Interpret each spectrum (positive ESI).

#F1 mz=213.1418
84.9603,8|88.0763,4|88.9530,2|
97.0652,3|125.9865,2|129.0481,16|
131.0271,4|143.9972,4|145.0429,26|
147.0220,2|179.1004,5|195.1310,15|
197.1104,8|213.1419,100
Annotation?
Mass differences fit H2O to 195.1310. Retention 360 s.

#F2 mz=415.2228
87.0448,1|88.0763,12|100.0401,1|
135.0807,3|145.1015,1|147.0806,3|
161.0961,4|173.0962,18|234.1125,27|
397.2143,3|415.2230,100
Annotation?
C23H31N2O5+; most likely C23H30N2O5 as [M+H]+. No structure assigned. Retention 384 s.
Assigned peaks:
- 87.0448 = C4H7O2+
- 88.0763 = C4H10NO+
- 100.0401 = C4H6NO2+
- 135.0807 = C9H11O+
- 145.1015 = C11H13+
- 147.0806 = C10H11O+
- 161.0961 = C11H13O+
- 173.0962 = C12H13O+
- 234.1125 = C13H16NO3+ loss of C10H15NO2
- 397.2143 = C23H29N2O4+ loss of H2O
- 415.2230 = C23H31N2O5+ (precursor)

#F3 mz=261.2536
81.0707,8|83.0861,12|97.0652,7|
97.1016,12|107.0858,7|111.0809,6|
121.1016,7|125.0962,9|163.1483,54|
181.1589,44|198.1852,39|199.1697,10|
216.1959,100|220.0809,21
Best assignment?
Tentative composition C14H33N2O2+. Retention 410 s.
Assigned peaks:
- 81.0707 = C6H9+ loss of C8H24N2O2
- 83.0861 = C6H11+ loss of C8H22N2O2
- 97.0652 = C6H9O+ loss of C8H24N2O
- 97.1016 = C7H13+ loss of C7H20N2O2
- 107.0858 = C8H11+ loss of C6H22N2O2
- 111.0809 = C7H11O+ loss of C7H22N2O
- 121.1016 = C9H13+ loss of C5H20N2O2
- 125.0962 = C8H13O+ loss of C6H20N2O
- 198.1852 = C12H24NO+ loss of C2H9NO
- 216.1959 = C12H26NO2+ loss of C2H7N

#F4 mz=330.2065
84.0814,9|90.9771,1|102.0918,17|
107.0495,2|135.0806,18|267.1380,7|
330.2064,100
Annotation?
Tentatively CN(C)CC(O)COc1ccc(C(C)(C)c2ccc(O)cc2)cc1 or a related isomer (C20H27NO3, [M+H]+). Likely class: Benzene and substituted derivatives. Retention 379 s.
Assigned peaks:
- 84.0814 = C5H10N+
- 102.0918 = C5H12NO+
- 107.0495 = C7H7O+
- 135.0806 = C9H11O+ loss of C11H17NO2
- 267.1380 = C18H19O2+ loss of C2H9NO
- 330.2064 = C20H28NO3+ (precursor)
Chance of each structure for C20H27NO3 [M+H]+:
- CN(C)CC(O)COc1ccc(C(C)(C)c2ccc(O)cc2)cc1: 0.35
- CCNCC(O)COc1ccc(C(C)(C)c2ccc(O)cc2)cc1 (in silico): 0.07
- not listed: 0.58

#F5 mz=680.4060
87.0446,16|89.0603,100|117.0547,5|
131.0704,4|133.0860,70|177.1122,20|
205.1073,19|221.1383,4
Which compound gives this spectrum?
C29H62NO16+; most likely C29H58O16 as [M+NH4]+. No structure assigned. Retention 320 s.
Assigned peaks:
- 87.0446 = C4H7O2+
- 89.0603 = C4H9O2+
- 117.0547 = C5H9O3+
- 131.0704 = C6H11O3+
- 133.0860 = C6H13O3+
- 177.1122 = C8H17O4+
- 205.1073 = C9H17O5+
- 221.1383 = C10H21O5+
Chance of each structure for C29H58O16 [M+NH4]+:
- O=C(O)CCOCCOCCOCCOCCOCCOCCOCCOCCOCCOCCOCCOCCOCCO: 0.21
- COC(=O)COCCOCCOCCOCCOCCOCCOCCOCCOCCOCCOCCOCCOCCO: 0.11
- O=COCCOCCOCCOCCOCCOCCOCCOCCOCCOCCOCCOCCOCCOCCO (in silico): 0.04
- not listed: 0.64

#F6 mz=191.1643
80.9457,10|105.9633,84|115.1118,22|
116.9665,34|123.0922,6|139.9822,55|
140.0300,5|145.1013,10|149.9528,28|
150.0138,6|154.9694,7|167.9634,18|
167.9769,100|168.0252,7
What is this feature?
Small ions: 115.1118 C7H15O+. Retention 412 s.

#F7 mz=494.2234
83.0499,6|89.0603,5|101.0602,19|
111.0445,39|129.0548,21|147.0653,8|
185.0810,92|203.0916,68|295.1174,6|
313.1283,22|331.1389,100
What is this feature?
Ion formula C21H36NO12+; adduct and structure open. Retention 382 s.
Assigned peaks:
- 83.0499 = C5H7O+
- 89.0603 = C4H9O2+
- 101.0602 = C5H9O2+
- 111.0445 = C6H7O2+
- 129.0548 = C6H9O3+
- 147.0653 = C6H11O4+
- 185.0810 = C9H13O4+
- 203.0916 = C9H15O5+

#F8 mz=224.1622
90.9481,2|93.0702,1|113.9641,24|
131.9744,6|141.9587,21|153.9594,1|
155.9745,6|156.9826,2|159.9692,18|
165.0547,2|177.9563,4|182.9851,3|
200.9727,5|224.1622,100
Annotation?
Ion formula C11H23NNaO2+; adduct and structure open. This ion alone may not settle the call. Retention 358 s.

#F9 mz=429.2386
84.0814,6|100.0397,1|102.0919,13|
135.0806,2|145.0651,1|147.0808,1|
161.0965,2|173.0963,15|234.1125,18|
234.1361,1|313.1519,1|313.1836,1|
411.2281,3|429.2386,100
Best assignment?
C24H33N2O5+; most likely C24H32N2O5 as [M+H]+. No structure assigned. Retention 390 s.
Assigned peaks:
- 84.0814 = C5H10N+
- 100.0397 = C4H6NO2+
- 102.0919 = C5H12NO+
- 135.0806 = C9H11O+
- 145.0651 = C10H9O+
- 147.0808 = C10H11O+
- 161.0965 = C11H13O+
- 173.0963 = C12H13O+
- 234.1125 = C13H16NO3+ loss of C11H17NO2
- 411.2281 = C24H31N2O4+ loss of H2O
- 429.2386 = C24H33N2O5+ (precursor)

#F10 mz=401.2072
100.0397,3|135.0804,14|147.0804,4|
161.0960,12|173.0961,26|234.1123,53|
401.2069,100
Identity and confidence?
C22H29N2O5+; most likely C22H28N2O5 as [M+H]+. No structure assigned. Retention 375 s.

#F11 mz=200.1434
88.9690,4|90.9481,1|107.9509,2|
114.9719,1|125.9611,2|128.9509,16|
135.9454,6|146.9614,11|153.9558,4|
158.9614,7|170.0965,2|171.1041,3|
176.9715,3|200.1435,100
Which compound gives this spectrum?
Likely inorganic or metal-containing ion. Retention 322 s.

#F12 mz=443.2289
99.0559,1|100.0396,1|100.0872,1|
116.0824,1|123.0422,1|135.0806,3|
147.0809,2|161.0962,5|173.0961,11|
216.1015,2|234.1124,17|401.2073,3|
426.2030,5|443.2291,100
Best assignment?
C23H31N4O5+; most likely C23H30N4O5 as [M+H]+. No structure assigned. Retention 394 s.
Assigned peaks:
- 99.0559 = C4H7N2O+
- 100.0396 = C4H6NO2+
- 100.0872 = C4H10N3+
- 116.0824 = C4H10N3O+
- 135.0806 = C9H11O+
- 147.0809 = C10H11O+
- 161.0962 = C11H13O+
- 173.0961 = C12H13O+
- 216.1015 = C11H12N4O+•
- 234.1124 = C13H16NO3+
- 401.2073 = C22H29N2O5+ loss of CH2N2
- 426.2030 = C23H28N3O5+ loss of NH3
- 443.2291 = C23H31N4O5+ (precursor)

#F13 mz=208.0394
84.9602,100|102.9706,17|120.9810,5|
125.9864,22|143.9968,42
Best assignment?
Likely calcium adduct ion: CaC7H10N3O2+. Retention 342 s.

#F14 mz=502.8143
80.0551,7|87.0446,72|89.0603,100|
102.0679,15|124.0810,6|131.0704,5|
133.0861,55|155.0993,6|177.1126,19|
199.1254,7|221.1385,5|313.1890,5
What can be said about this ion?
Small ions: 133.0861 C6H13O3+, 131.0704 C6H11O3+, 89.0603 C4H9O2+, 87.0446 C4H7O2+. Often a marker: 133.0861 (polyethylene glycol unit), 89.0603 (polyethylene glycol unit); isomers are possible. Retention 335 s.

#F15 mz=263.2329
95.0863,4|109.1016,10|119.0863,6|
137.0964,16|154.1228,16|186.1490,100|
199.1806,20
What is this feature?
Formula candidates: C13H31N2O3+ 0.36. Retention 351 s.

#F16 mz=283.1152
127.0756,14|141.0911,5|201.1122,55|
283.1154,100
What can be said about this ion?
Tentative composition C12H20NaO6+. Retention 417 s.
Assigned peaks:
- 127.0756 = C7H11O2+ loss of C5H9NaO4
- 141.0911 = C8H13O2+ loss of C4H7NaO4
- 201.1122 = C10H17O4+ loss of C2H3NaO2
- 283.1154 = C12H20NaO6+ (precursor)
Chance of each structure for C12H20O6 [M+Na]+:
- COC1(C)CC(OC(C)=O)OC(C)C1OC(C)=O: 0.10
- 2,2-bis(acetyloxymethyl)butyl acetate, CCC(COC(C)=O)(COC(C)=O)COC(C)=O: 0.07
- not listed: 0.83

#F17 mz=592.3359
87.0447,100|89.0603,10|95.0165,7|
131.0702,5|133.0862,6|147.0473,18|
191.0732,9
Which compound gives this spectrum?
Small ions: 133.0862 C6H13O3+, 89.0603 C4H9O2+, 87.0447 C4H7O2+. Retention 333 s.

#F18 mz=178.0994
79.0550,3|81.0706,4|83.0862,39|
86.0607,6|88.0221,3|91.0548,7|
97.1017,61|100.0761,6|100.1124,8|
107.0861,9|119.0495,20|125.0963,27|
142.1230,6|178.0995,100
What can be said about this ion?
[M+H]+ of C8H16ClNO; best candidate, uncertain: 8-chlorooctanamide, NC(=O)CCCCCCCCl. Likely class: Fatty Acyls. Retention 400 s.
Assigned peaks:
- 79.0550 = C6H7+ loss of C2H10ClNO
- 81.0706 = C6H9+ loss of C2H8ClNO
- 83.0862 = C6H11+ loss of C2H6ClNO
- 86.0607 = C4H8NO+ loss of C4H9Cl
- 97.1017 = C7H13+ loss of CH4ClNO
- 100.0761 = C5H10NO+ loss of C3H7Cl
- 100.1124 = C6H14N+ loss of C2H3ClO
- 142.1230 = C8H16NO+ loss of HCl
- 178.0995 = C8H17ClNO+ (precursor)
Chance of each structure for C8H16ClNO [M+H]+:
- 8-chlorooctanamide, NC(=O)CCCCCCCCl: 0.63
- not listed: 0.37

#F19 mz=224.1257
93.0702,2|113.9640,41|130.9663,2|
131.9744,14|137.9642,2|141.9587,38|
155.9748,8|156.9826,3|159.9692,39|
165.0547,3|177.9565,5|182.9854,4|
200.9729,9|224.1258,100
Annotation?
Likely inorganic or metal-containing ion. Retention 337 s.

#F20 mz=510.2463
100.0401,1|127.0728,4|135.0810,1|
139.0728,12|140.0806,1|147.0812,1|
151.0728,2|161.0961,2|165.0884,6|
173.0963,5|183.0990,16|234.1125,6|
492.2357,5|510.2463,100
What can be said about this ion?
Tentative composition C25H32N7O5+. Retention 396 s.
Assigned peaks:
- 100.0401 = C4H6NO2+
- 135.0810 = C9H11O+
- 147.0812 = C10H11O+
- 161.0961 = C11H13O+
- 173.0963 = C12H13O+
- 234.1125 = C13H16NO3+
- 492.2357 = C25H30N7O4+ loss of H2O
- 510.2463 = C25H32N7O5+ (precursor)
Chance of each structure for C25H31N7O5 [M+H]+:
- CC(C)(c1ccc(OCC(O)CNc2nc(N)nc(N)n2)cc1)c1ccc(OCC2CNC(=O)O2)cc1 (in silico): 0.19
- not listed: 0.81

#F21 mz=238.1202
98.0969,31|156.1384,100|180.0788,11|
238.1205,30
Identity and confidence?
Formula candidates: C9H21NO4P+ 0.70. If C9H21NO4P+: peaks explained: 180.0788 C6H15NO3P+, 156.1384 C9H18NO+, 98.0969 C6H12N+. Retention 329 s.

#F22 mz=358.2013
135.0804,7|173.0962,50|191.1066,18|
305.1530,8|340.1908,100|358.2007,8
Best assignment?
Ion formula C21H28NO4+; adduct and structure open. Retention 389 s.

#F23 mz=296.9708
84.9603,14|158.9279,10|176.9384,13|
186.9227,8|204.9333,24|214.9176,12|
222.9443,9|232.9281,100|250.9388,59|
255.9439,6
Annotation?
Likely inorganic or metal-containing ion. Retention 349 s.

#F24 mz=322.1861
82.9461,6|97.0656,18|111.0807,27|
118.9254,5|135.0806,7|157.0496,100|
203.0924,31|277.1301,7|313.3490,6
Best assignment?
C14H28NO7+; most likely C14H24O7 as [M+NH4]+. No structure assigned. Retention 410 s.
Assigned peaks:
- 97.0656 = C6H9O+
- 111.0807 = C7H11O+
- 135.0806 = C9H11O+ loss of C5H17NO6
- 157.0496 = C7H9O4+ loss of C7H19NO3
- 203.0924 = C9H15O5+ loss of C5H13NO2
- 277.1301 = C12H21O7+ loss of C2H7N

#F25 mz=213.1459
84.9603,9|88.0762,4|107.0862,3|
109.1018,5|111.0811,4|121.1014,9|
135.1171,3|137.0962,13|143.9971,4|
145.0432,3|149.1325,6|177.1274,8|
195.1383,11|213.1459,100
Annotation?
Small ions: 137.0962 C9H13O+. Retention 412 s.

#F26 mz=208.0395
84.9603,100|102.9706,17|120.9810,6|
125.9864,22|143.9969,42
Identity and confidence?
Likely calcium adduct ion: CaC7H10N3O2+. Retention 382 s.

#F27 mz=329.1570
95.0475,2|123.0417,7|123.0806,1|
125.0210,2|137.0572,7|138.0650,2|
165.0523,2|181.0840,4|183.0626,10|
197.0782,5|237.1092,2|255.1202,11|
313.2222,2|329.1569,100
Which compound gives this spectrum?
C14H26NaO7+; most likely C14H26O7 as [M+Na]+. No structure assigned. Retention 319 s.
Assigned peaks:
- 95.0475 = C4H8NaO+
- 123.0417 = C5H8NaO2+
- 123.0806 = C8H11O+
- 125.0210 = C4H6NaO3+
- 137.0572 = C6H10NaO2+ loss of C8H16O5
- 165.0523 = C7H10NaO3+ loss of C7H16O4
- 181.0840 = C8H14NaO3+ loss of C6H12O4
- 183.0626 = C7H12NaO4+ loss of C7H14O3
- 197.0782 = C8H14NaO4+ loss of C6H12O3
- 329.1569 = C14H26NaO7+ (precursor)

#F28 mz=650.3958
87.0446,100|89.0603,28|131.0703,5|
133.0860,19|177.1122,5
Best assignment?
Likely CC(=O)OCCOCCOCCOCCOCCOCCOCCOCCOCCOCCOCCOCCOCCO (C28H56O15, [M+NH4]+). Retention 324 s.
Assigned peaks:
- 87.0446 = C4H7O2+
- 89.0603 = C4H9O2+
- 131.0703 = C6H11O3+
- 133.0860 = C6H13O3+
- 177.1122 = C8H17O4+
Chance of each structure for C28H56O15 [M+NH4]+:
- CC(=O)OCCOCCOCCOCCOCCOCCOCCOCCOCCOCCOCCOCCOCCO: 0.75
- not listed: 0.25

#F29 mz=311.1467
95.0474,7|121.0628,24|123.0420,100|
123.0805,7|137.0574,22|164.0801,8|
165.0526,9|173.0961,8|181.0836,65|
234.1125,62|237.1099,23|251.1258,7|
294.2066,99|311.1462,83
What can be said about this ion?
Tentative composition C14H24NaO6+. This spectrum alone may not be enough to confirm it. Retention 398 s.
Assigned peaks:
- 95.0474 = C4H8NaO+
- 121.0628 = C6H10NaO+ loss of C8H14O5
- 123.0420 = C5H8NaO2+ loss of C9H16O4
- 123.0805 = C8H11O+ loss of C6H13NaO5
- 137.0574 = C6H10NaO2+ loss of C8H14O4
- 165.0526 = C7H10NaO3+ loss of C7H14O3
- 173.0961 = C12H13O+ loss of C2H11NaO5
- 181.0836 = C8H14NaO3+ loss of C6H10O3
- 237.1099 = C11H18NaO4+ loss of C3H6O2
- 251.1258 = C12H20NaO4+ loss of C2H4O2
- 311.1462 = C14H24NaO6+ (precursor)

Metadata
MS platform: Q Exactive
Run type: blank
Title: Non-targeted metabolomics of diatom culture extracts
Repository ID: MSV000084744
